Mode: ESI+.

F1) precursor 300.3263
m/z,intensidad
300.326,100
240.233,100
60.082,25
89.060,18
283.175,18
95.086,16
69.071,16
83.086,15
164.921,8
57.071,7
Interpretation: Small ions: 95.086 C7H11+, 89.060 C4H9O2+, 83.086 C6H11+, 69.071 C5H9+. Possible markers: 89.060 (polyethylene glycol unit). RT 1293 s.

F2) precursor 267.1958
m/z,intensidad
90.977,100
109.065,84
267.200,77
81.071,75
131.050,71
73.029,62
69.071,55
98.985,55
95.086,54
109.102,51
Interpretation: Small ions: 109.102 C8H13+, 109.065 C7H9O+, 95.086 C7H11+, 81.071 C6H9+, 73.029 C3H5O2+. RT 1303 s.

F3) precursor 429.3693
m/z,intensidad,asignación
429.369,100,C24H49N2O4+ (precursor)
116.071,41,C5H10NO2+
70.066,33,C4H8N+
71.050,17,C4H7O+
158.081,13,C7H12NO3+
74.024,11,C2H4NO2+
370.295,11,
60.082,11,C3H10N+
69.071,6,C5H9+
88.076,5,C4H10NO+
Interpretation: Tentative composition C24H49N2O4+. Likely class: Carboxylic acids and derivatives. Estimated probability 0.70. RT 1297 s.

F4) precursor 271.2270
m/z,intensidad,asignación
254.248,100,
58.066,56,
95.086,49,C7H11+
104.071,48,
67.055,43,C5H7+
81.070,42,C6H9+
240.232,38,
57.071,33,C4H9+
71.050,30,C4H7O+
72.045,17,
Interpretation: Tentative composition C16H31O3+. Estimated probability 0.58. RT 1289 s.

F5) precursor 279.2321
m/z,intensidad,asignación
149.024,100,
95.086,65,C7H11+
81.071,57,C6H9+
279.232,56,C18H31O2+ (precursor)
67.055,42,C5H7+
109.102,33,C8H13+
93.070,26,C7H9+
57.071,24,C4H9+
69.070,23,C5H9+
121.101,21,C9H13+
Interpretation: The ion is C18H31O2+. Likely class: Fatty Acyls. Estimated probability 1.00. RT 1331 s.

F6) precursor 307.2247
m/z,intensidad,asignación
307.224,100,C17H32NaO3+ (precursor)
249.182,11,
71.086,6,C5H11+
95.086,6,C7H11+
89.060,3,
220.178,3,
81.070,2,C6H9+
149.023,2,
69.071,2,C5H9+
123.081,2,C8H11O+
Interpretation: Tentative composition C17H32NaO3+. Another ion of the same compound would help confirm this. Estimated probability 0.89. RT 1281 s.

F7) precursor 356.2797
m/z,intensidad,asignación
73.029,100,C3H5O2+
120.066,69,C4H10NO3+
89.060,40,
356.282,38,C20H38NO4+ (precursor)
106.050,32,C3H8NO3+
90.977,32,
293.211,32,
102.056,28,C4H8NO2+
74.061,25,C3H8NO+
283.176,22,
Interpretation: Likely the lipid FA 17:1 amide of serine (C20H37NO4, [M+H]+). Estimated probability 0.72. RT 1266 s.

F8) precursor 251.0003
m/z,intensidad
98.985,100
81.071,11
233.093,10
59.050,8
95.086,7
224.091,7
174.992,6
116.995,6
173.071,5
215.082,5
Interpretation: C6H14Cl2O4P+; most likely C6H13Cl2O4P as [M+H]+. No structure assigned. RT 1314 s.

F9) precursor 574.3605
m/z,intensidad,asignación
157.065,100,C11H9O+
256.134,32,C16H18NO2+
86.097,27,C5H12N+
440.256,26,C25H34N3O4+
327.169,13,
158.068,13,
441.258,10,
228.138,8,C15H18NO+
157.133,8,C8H17N2O+
129.070,8,C10H9+
Interpretation: Tentatively Turnagainolide B, CCC(C)C1NC(=O)C(C)NC(=O)C(C(C)C)NC(=O)CC(C=Cc2ccccc2)OC(=O)C(C(C)C)NC1=O or a related isomer (C30H44N4O6, [M+NH4]+). Estimated probability 0.52. RT 1260 s.
Candidates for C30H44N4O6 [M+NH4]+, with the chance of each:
Turnagainolide B, CCC(C)C1NC(=O)C(C)NC(=O)C(C(C)C)NC(=O)CC(C=Cc2ccccc2)OC(=O)C(C(C)C)NC1=O (0.52)
CCC(C)C(NC(=O)C(C)NC(=O)C(NC(=O)C=CC=Cc1ccccc1)C(C)C)C(=O)NC(C(=O)O)C(C)C (in silico) (0.03)
not listed (0.45)

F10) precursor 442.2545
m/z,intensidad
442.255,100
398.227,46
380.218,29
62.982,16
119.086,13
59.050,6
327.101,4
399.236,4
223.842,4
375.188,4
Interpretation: Small ions: 119.086 C9H11+. RT 1290 s.

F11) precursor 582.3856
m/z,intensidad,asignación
199.170,100,C12H23O2+
200.173,17,
565.360,14,C28H53O11+
566.361,8,
89.060,6,C4H9O2+
71.086,5,C5H11+
582.382,4,C28H56NO11+ (precursor)
87.044,3,
111.044,3,
99.044,3,
Interpretation: Tentative composition C28H56NO11+. Estimated probability 0.64. RT 1335 s.

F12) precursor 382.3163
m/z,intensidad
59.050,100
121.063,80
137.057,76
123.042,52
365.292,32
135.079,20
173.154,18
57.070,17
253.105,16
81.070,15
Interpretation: Mass differences fit NH3 to 365.292. Small ions: 81.070 C6H9+, 57.070 C4H9+. RT 1305 s.

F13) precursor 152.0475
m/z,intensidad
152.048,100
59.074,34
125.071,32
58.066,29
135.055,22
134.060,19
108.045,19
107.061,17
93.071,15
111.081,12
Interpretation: Small ions: 108.045 C6H6NO+. RT 1274 s.

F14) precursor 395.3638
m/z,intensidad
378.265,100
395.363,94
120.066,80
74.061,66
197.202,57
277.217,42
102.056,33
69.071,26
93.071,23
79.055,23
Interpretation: Small ions: 120.066 C4H10NO3+, 102.056 C4H8NO2+, 93.071 C7H9+, 74.061 C3H8NO+. RT 1324 s.

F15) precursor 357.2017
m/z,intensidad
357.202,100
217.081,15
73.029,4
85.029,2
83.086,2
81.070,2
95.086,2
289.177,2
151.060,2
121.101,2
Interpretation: Small ions: 121.101 C9H13+, 95.086 C7H11+, 85.029 C4H5O2+, 83.086 C6H11+, 81.070 C6H9+, 73.029 C3H5O2+. RT 1298 s.

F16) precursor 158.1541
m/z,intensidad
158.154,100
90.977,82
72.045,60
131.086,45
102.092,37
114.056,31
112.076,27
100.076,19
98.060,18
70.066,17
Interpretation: Tentative composition C9H20NO+. This spectrum alone may not be enough to confirm it. RT 1287 s.

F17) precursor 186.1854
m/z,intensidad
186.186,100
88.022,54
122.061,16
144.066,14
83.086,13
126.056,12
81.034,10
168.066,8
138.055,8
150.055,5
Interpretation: Tentative composition C11H24NO+. This spectrum alone may not be enough to confirm it. RT 1267 s.

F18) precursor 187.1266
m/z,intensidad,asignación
88.022,100,C3H6NS+
187.127,41,C9H19N2S+ (precursor)
81.034,27,
83.086,27,C6H11+
170.082,16,
128.071,14,
123.965,9,
142.087,8,
55.055,7,C4H7+
110.061,5,
Interpretation: Tentatively 3-cyclohexyl-1,1-dimethylthiourea, CN(C)C(=S)NC1CCCCC1 or a related isomer (C9H18N2S, [M+H]+). Estimated probability 0.51. RT 1261 s.
Candidates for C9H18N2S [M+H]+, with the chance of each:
3-cyclohexyl-1,1-dimethylthiourea, CN(C)C(=S)NC1CCCCC1 (0.34)
not listed (0.66)

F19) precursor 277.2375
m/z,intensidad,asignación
137.060,100,
81.071,34,C6H9+
93.070,30,C7H9+
95.086,18,C7H11+
67.055,18,C5H7+
89.060,17,
79.055,17,C6H7+
121.102,16,C9H13+
107.086,16,C8H11+
91.055,15,C7H7+
Interpretation: C15H33O4+; most likely C15H32O4 as [M+H]+. No structure assigned. Estimated probability 0.94. RT 1335 s.

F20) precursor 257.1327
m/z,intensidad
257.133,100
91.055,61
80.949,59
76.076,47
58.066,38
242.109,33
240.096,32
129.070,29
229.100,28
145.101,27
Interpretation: The ion is C20H17+. RT 1331 s.

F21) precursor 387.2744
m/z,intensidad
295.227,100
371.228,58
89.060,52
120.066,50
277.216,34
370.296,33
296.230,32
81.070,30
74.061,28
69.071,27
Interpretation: Small ions: 120.066 C4H10NO3+, 89.060 C4H9O2+, 81.070 C6H9+, 74.061 C3H8NO+, 69.071 C5H9+. Possible markers: 89.060 (polyethylene glycol unit). RT 1300 s.

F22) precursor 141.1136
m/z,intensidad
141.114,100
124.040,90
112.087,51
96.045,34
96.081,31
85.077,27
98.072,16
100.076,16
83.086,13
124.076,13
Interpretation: C6H13N4+; most likely C6H12N4 as [M+H]+. No structure assigned. RT 1294 s.

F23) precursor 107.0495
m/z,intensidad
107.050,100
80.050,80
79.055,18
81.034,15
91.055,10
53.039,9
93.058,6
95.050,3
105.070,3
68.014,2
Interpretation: The ion is C7H7O+. RT 1302 s.

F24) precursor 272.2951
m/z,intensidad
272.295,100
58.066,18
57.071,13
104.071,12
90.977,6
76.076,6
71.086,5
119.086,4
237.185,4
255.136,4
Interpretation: C17H38NO+; most likely C17H37NO as [M+H]+. No structure assigned. RT 1324 s.

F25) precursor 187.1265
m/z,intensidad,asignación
88.022,100,C3H6NS+
187.127,40,C9H19N2S+ (precursor)
81.034,28,
83.086,26,C6H11+
170.081,13,
123.965,12,
128.071,11,
85.029,9,
169.098,8,
69.034,8,
Interpretation: Tentatively 3-cyclohexyl-1,1-dimethylthiourea, CN(C)C(=S)NC1CCCCC1 or a related isomer (C9H18N2S, [M+H]+). Estimated probability 0.51. RT 1309 s.
Candidates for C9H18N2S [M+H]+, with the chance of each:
3-cyclohexyl-1,1-dimethylthiourea, CN(C)C(=S)NC1CCCCC1 (0.34)
not listed (0.66)

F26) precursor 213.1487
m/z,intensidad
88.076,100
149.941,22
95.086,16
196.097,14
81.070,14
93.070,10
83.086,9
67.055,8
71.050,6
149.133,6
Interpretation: The ion is C12H21O3+. Possibly formed in the source. Some main peaks are unassigned, so the spectrum may be mixed. RT 1303 s.

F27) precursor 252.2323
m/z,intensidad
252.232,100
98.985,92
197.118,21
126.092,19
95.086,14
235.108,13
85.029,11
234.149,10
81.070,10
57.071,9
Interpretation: The ion is C16H30NO+. Another ion of the same compound would help confirm this. Some main peaks are unassigned, so the spectrum may be mixed. RT 1333 s.

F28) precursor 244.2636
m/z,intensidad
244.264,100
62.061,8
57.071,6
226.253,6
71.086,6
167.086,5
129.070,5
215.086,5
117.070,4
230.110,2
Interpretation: C15H34NO+; most likely C15H33NO as [M+H]+. No structure assigned. RT 1263 s.

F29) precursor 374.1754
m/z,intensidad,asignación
107.050,100,C7H7O+
268.134,27,C17H18NO2+
374.173,15,C24H24NO3+ (precursor)
217.082,10,
108.053,10,
162.091,9,C10H12NO+
144.081,7,C10H10N+
269.137,6,
160.076,4,C10H10NO+
106.051,4,C3H8NO3+
Interpretation: Tentative composition C24H24NO3+. Estimated probability 0.64. RT 1257 s.

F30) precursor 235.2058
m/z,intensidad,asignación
235.206,100,C16H27O+ (precursor)
217.195,80,
95.086,64,C7H11+
81.071,58,C6H9+
194.081,58,
119.086,51,C9H11+
218.081,44,
57.071,43,C4H9+
121.101,43,C9H13+
179.107,42,
Interpretation: C16H27O+; most likely C16H26O as [M+H]+. No structure assigned. Estimated probability 0.83. RT 1333 s.

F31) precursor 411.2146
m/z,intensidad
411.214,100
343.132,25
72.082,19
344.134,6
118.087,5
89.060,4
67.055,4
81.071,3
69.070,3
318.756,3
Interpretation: Small ions: 118.087 C5H12NO2+, 89.060 C4H9O2+, 81.071 C6H9+, 69.070 C5H9+, 67.055 C5H7+. Possible markers: 89.060 (polyethylene glycol unit). RT 1296 s.

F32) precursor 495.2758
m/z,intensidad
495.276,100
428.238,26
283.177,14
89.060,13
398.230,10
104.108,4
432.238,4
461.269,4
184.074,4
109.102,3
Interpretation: Small ions: 109.102 C8H13+, 104.108 C5H14NO+, 89.060 C4H9O2+. Possible markers: 104.108 (choline), 89.060 (polyethylene glycol unit). RT 1328 s.

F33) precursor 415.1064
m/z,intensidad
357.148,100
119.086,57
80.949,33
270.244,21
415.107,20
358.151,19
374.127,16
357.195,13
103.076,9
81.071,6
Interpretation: Small ions: 119.086 C9H11+, 103.076 C5H11O2+, 81.071 C6H9+. RT 1333 s.

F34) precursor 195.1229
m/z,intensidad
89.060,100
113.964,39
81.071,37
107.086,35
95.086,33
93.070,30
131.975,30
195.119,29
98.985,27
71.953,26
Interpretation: Tentative composition C8H19O5+. RT 1304 s.

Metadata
Sample origin: Cyrtopodium glutiniferum
MS platform: Q Exactive Plus
Preparation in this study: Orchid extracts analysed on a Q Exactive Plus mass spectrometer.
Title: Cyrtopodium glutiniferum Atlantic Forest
